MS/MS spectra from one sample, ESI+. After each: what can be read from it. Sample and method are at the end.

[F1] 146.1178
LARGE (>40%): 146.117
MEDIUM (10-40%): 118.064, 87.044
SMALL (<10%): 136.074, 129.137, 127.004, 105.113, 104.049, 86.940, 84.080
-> Ion formula probably C7H16NO2+. Retention time: 37 s.

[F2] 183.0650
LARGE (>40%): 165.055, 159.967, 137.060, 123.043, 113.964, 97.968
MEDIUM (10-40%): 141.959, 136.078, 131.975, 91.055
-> Ion formula probably C9H11O4+. The call may need more than this one scan. Some main peaks are unassigned, so the spectrum may be mixed. Retention time: 43 s.

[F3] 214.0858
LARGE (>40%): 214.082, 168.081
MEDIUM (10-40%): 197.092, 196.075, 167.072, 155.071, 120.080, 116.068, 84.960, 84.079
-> Precursor loses H2O to 196.075, CH2O2 to 168.081. Fragments with one fitting formula: 168.081 C12H10N+, 155.071 C8H11O3+, 120.080 C8H10N+. Retention time: 43 s.

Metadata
Species: Homo sapiens
Mass spectrometer: maXis
Material: feces (swab extract)
Extract: 90% ethanol
Method: RP C18 LC-MS/MS positive, maXis qTOF
Title: AMG 500 antibiotics 09222016
Tags: Fecal, American Gut, antibiotic
